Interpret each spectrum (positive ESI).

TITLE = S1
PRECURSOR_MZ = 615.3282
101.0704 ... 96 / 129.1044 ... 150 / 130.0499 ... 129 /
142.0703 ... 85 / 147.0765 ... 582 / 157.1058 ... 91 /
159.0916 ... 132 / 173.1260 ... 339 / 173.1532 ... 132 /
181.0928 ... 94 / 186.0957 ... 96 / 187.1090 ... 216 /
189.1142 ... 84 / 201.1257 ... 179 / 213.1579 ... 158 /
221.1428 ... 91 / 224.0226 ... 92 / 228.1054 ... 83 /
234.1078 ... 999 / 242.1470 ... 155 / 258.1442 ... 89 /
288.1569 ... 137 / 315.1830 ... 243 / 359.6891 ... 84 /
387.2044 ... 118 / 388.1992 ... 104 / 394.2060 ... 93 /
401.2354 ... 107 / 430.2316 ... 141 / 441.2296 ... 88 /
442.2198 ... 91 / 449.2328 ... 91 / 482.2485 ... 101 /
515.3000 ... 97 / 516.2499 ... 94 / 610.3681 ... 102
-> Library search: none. No confident formula. Fragments with one fitting formula: 159.0916 C10H11N2+, 130.0499 C5H8NO3+, 101.0704 C4H9N2O+. Retention 3.4 min.

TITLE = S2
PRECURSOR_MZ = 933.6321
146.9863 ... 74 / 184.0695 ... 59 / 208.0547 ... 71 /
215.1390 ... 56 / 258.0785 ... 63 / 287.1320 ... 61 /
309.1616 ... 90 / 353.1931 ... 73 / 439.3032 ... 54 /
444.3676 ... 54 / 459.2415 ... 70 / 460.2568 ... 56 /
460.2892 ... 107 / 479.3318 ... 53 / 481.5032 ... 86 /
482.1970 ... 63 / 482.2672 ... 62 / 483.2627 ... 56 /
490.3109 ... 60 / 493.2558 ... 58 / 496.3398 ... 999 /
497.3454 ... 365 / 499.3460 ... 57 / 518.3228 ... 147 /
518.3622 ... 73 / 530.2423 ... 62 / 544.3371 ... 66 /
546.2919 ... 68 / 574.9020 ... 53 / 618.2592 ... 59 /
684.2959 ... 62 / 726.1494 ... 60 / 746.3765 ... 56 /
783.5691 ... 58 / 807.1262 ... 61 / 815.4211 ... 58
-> Best ion formula, uncertain: C52H90N2O10P+. (p = 0.58). Retention 6.8 min.

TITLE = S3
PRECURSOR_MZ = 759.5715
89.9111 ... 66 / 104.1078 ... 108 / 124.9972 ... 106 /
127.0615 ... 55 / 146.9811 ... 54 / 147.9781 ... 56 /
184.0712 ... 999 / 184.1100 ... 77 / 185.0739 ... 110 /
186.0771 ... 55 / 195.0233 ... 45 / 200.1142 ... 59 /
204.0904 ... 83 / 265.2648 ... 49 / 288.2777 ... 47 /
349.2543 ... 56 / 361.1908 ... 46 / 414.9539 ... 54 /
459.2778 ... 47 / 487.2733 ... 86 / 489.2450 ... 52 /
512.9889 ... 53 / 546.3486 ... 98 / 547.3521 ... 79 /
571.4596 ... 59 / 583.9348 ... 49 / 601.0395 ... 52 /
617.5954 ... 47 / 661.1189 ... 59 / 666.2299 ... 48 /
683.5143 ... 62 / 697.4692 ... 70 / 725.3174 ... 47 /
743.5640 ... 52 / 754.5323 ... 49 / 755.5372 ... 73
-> Best ion formula, uncertain: C42H81NO8P+. What was isolated is the M+1 isotope of that ion. Retention 7.4 min.

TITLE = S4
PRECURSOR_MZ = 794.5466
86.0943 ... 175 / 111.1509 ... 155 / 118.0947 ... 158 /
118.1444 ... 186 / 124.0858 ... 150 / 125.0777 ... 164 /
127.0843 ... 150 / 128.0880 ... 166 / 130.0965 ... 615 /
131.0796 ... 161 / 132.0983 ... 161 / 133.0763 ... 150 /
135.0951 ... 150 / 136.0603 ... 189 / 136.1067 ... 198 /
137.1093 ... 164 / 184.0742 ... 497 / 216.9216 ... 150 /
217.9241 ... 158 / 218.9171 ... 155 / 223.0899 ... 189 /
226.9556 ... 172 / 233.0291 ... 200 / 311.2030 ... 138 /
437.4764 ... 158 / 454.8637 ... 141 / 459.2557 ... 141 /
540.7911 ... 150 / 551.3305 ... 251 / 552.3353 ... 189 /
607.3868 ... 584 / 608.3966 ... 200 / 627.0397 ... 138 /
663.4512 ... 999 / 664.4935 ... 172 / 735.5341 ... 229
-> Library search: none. No confident formula. Fragments with one fitting formula: 130.0965 C5H12N3O+. Retention 12.7 min.

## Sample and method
Organism or sample type: Homo sapiens
Acquired on: maXis
This injection: material: sputum; method: C18 reversed-phase, positive ESI, maXis qTOF
Study: Cross Sectional CF Sputum Samples
